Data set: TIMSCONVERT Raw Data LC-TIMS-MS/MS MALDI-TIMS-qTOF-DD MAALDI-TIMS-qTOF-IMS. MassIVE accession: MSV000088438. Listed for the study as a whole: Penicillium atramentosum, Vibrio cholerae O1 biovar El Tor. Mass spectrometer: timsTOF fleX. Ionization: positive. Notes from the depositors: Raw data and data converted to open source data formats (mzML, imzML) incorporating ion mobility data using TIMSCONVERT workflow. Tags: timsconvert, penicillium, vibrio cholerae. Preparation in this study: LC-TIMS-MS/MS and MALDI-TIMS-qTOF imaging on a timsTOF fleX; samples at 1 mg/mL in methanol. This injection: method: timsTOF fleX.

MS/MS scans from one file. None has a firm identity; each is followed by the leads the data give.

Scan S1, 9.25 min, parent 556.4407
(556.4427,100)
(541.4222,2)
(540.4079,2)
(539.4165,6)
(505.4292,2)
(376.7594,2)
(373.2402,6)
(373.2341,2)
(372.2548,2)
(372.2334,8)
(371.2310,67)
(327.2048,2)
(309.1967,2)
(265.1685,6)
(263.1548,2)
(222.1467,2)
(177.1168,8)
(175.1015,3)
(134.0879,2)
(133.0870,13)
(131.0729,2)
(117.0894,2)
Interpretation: C28H62NO9+; most likely C28H58O9 as [M+NH4]+. No structure assigned. Confidence 0.77.
Peaks:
m/z 371.2310 C16H35O9+ (C12H27N lost)
m/z 539.4165 C28H59O9+ (NH3 lost)
m/z 556.4427 C28H62NO9+ precursor
Candidates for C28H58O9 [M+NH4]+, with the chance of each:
0.50 Octaethylene glycol monododecyl ether, CCCCCCCCCCCCOCCOCCOCCOCCOCCOCCOCCOCCO
0.50 something else

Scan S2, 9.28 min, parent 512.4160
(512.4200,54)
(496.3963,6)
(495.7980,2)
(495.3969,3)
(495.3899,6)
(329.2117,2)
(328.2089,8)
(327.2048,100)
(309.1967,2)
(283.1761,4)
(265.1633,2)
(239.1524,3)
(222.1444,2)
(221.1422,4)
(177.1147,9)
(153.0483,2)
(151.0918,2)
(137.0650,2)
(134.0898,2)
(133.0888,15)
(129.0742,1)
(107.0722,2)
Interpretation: C26H58NO8+; most likely C26H54O8 as [M+NH4]+. No structure assigned. Confidence 0.74.
Peaks:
m/z 495.3899 C26H55O8+ (NH3 lost)
m/z 512.4200 C26H58NO8+ precursor
Candidates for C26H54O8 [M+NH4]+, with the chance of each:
0.45 Dodecylheptaglycol, CCCCCCCCCCCCOCCOCCOCCOCCOCCOCCOCCO
0.55 something else

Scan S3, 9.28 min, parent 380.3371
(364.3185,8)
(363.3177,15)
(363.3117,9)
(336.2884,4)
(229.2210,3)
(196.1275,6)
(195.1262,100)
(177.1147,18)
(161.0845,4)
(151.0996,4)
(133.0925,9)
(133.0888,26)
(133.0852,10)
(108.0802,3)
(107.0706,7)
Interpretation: Tentative composition C20H46NO5+.

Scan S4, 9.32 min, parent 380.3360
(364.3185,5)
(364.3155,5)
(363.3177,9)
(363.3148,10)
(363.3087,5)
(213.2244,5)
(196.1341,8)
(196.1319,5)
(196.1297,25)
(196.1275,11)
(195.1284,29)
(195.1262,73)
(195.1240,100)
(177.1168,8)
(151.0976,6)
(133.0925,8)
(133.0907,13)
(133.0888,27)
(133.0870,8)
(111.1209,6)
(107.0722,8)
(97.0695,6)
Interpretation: Tentatively 3,6,9,12-Tetraoxatetracosan-1-ol, CCCCCCCCCCCCOCCOCCOCCOCCO or a related isomer (C20H42O5, [M+NH4]+).

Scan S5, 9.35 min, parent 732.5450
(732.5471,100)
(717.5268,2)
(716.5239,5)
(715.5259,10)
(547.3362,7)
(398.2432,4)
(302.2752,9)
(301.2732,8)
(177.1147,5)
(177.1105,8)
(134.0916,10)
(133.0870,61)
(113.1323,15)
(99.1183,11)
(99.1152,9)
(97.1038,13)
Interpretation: Tentative composition C36H78NO13+. Confidence 0.77.
Peaks:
m/z 99.1183 C7H15+
m/z 113.1323 C8H17+
m/z 177.1105 C8H17O4+
m/z 301.2732 C18H37O3+
m/z 547.3362 C24H51O13+ (C12H27N lost)
m/z 715.5259 C36H75O13+ (NH3 lost)
m/z 732.5471 C36H78NO13+ precursor

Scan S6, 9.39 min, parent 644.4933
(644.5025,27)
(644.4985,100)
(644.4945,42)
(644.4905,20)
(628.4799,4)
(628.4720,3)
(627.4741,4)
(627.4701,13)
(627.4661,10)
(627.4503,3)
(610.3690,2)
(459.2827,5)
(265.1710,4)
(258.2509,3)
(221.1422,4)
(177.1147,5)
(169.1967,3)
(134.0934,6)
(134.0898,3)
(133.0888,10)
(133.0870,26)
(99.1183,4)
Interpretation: Tentative composition C32H70NO11+. Confidence 0.74.
Peaks:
m/z 99.1183 C7H15+
m/z 169.1967 C12H25+
m/z 459.2827 C20H43O11+ (C12H27N lost)
m/z 627.4661 C32H67O11+ (NH3 lost)
m/z 627.4701 C32H67O11+ (NH3 lost)
m/z 627.4741 C32H67O11+ (NH3 lost)
m/z 644.4905 C32H70NO11+ precursor
m/z 644.4945 C32H70NO11+ precursor
m/z 644.4985 C32H70NO11+ precursor

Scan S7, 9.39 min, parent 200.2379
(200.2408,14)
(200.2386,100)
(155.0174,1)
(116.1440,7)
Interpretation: Tentative composition C13H30N+. This scan alone may not settle the call. Confidence 0.85.
Peaks:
m/z 116.1440 C7H18N+ (C6H12 lost)
m/z 200.2386 C13H30N+ precursor

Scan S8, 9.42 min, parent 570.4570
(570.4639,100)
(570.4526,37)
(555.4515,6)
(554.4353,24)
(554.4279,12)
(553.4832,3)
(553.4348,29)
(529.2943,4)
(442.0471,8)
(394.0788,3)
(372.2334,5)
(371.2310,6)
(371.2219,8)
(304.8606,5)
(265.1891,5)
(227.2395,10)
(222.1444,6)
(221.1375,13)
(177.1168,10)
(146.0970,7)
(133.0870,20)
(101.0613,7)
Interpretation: Tentative composition C29H64NO9+. The call may need more than this one scan.

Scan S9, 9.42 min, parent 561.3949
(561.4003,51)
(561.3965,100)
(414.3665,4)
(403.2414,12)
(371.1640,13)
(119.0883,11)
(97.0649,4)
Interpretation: Tentative composition C28H58NaO9+. Another ion of the same compound would help confirm this.

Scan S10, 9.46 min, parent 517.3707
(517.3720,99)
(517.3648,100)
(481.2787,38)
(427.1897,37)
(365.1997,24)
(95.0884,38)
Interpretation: Tentative composition C26H54NaO8+. Another ion of the same compound would help confirm this.

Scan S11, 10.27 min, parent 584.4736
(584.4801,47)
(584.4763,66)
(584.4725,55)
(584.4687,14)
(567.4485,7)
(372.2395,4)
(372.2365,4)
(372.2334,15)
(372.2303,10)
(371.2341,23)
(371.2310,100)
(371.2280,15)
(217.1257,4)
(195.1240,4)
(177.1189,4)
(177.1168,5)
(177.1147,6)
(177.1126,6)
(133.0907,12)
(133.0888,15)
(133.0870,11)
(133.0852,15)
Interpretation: Tentatively CCCCCCCCCCCCCCOCCOCCOCCOCCOCCOCCOCCOCCO or a related isomer (C30H62O9, [M+NH4]+). Confidence 0.61.
Peaks:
m/z 177.1126 C8H17O4+
m/z 371.2280 C16H35O9+
m/z 371.2310 C16H35O9+
m/z 567.4485 C30H63O9+ (NH3 lost)
m/z 584.4687 C30H66NO9+ precursor
m/z 584.4725 C30H66NO9+ precursor
m/z 584.4763 C30H66NO9+ precursor
m/z 584.4801 C30H66NO9+ precursor
Candidates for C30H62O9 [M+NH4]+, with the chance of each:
0.61 CCCCCCCCCCCCCCOCCOCCOCCOCCOCCOCCOCCOCCO
0.39 something else

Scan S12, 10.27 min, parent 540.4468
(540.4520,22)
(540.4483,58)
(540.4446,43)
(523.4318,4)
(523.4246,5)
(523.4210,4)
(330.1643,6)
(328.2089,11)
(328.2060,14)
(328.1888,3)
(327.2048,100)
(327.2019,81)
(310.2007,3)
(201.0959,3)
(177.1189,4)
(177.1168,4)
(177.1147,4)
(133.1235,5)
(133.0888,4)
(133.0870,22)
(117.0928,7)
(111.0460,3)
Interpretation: Tentative composition C28H62NO8+.

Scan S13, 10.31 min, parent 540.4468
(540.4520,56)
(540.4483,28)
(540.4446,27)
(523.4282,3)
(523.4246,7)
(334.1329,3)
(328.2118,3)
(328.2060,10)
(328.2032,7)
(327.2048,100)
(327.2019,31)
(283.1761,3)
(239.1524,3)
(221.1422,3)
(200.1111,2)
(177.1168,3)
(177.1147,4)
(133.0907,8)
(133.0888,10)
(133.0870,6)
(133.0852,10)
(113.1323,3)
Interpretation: Tentative composition C28H62NO8+.

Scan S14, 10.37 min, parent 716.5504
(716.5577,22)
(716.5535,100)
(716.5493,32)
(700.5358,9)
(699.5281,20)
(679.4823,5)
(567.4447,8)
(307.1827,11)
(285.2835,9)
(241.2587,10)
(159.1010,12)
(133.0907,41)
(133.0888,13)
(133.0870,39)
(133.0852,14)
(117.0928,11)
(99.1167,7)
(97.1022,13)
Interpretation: Tentative composition C36H78NO12+. The call may need more than this one scan. Confidence 0.59.
Peaks:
m/z 97.1022 C7H13+
m/z 99.1167 C7H15+
m/z 159.1010 C8H15O3+
m/z 567.4447 C30H63O9+ (C6H15NO3 lost)
m/z 699.5281 C36H75O12+ (NH3 lost)
m/z 716.5493 C36H78NO12+ precursor
m/z 716.5535 C36H78NO12+ precursor
m/z 716.5577 C36H78NO12+ precursor

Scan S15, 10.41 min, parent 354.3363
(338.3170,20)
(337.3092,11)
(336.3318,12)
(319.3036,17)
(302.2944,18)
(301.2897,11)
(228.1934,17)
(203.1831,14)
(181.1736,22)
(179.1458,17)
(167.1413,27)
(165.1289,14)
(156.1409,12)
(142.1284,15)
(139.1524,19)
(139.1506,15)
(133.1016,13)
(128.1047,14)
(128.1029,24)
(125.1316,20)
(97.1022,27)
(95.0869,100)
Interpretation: Tentative composition C22H44NO2+. Confidence 0.55.
Peaks:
m/z 95.0869 C7H11+
m/z 97.1022 C7H13+
m/z 125.1316 C9H17+
m/z 165.1289 C11H17O+ (C11H27NO lost)
m/z 301.2897 C22H37+ (2 H2O + NH3 lost)
m/z 337.3092 C22H41O2+ (NH3 lost)

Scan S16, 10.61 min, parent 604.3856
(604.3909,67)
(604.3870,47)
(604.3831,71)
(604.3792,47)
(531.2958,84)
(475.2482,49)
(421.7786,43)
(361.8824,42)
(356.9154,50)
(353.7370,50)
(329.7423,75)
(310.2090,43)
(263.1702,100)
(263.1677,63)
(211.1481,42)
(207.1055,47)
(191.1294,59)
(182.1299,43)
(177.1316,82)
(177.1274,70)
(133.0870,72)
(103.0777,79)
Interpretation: Tentative composition C34H54NO8+. The call may need more than this one scan. Confidence 0.55.
Peaks:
m/z 177.1274 C12H17O+
m/z 191.1294 C9H19O4+
m/z 211.1481 C16H19+
m/z 531.2958 C30H43O8+ (C4H11N lost)
m/z 604.3792 C34H54NO8+ precursor
m/z 604.3831 C34H54NO8+ precursor
m/z 604.3870 C34H54NO8+ precursor
m/z 604.3909 C34H54NO8+ precursor

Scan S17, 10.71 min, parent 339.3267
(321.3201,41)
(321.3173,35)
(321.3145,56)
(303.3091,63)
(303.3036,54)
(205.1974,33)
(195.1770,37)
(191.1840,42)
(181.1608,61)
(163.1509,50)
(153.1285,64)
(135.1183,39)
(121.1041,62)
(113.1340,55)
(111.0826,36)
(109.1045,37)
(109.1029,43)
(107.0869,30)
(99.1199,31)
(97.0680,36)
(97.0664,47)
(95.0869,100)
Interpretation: Tentative composition C22H43O2+.

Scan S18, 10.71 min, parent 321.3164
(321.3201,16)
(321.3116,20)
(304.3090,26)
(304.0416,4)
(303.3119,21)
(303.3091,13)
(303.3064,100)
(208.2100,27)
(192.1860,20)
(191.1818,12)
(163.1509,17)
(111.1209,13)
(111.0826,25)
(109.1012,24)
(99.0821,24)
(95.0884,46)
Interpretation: Tentative composition C22H41O+. Another ion of the same compound would help confirm this.

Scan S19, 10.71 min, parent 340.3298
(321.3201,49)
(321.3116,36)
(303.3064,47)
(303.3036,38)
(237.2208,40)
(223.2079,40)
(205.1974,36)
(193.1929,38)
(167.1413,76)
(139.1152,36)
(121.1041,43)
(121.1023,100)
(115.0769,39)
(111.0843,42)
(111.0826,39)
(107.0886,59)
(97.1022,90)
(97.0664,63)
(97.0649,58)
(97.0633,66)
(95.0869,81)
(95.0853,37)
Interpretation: Tentative composition C22H43O2+. The selected precursor is its M+1 isotope peak.

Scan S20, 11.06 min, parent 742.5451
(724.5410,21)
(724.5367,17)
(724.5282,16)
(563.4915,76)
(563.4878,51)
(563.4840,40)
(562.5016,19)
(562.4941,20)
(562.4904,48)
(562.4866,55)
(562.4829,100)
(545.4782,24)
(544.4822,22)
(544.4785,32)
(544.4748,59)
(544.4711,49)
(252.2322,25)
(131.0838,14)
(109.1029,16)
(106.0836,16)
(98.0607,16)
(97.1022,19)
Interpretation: A weak lead: HexCer 35:3;O4, C41H75NO10, [M+H]+. Confidence 0.57.
Peaks:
m/z 97.1022 C7H13+
m/z 98.0607 C5H8NO+
m/z 252.2322 C16H30NO+
m/z 544.4711 C35H62NO3+ (C6H14O7 lost)
m/z 544.4748 C35H62NO3+ (C6H14O7 lost)
m/z 562.4829 C35H64NO4+ (C6H12O6 lost)
m/z 562.4866 C35H64NO4+ (C6H12O6 lost)
m/z 562.4941 C39H64NO+ (C2H12O9 lost)
m/z 563.4915 C32H67O7+ (C9H9NO3 lost)
m/z 724.5367 C41H74NO9+ (H2O lost)
m/z 724.5410 C41H74NO9+ (H2O lost)

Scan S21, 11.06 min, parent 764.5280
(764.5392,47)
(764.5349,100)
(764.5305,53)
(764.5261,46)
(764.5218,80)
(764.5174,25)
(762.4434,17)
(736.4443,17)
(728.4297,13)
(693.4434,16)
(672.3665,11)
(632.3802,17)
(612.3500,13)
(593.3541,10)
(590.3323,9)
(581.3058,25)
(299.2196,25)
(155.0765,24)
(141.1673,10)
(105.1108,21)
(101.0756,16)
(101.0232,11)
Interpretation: Tentative composition C41H75NNaO10+. Another ion of the same compound would help confirm this.

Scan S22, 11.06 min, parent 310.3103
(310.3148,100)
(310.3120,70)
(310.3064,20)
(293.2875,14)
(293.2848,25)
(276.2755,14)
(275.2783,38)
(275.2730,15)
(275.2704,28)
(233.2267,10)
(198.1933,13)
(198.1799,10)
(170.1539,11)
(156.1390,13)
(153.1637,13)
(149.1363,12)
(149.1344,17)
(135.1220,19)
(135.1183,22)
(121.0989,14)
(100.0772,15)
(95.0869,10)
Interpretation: Tentative composition C20H40NO+.
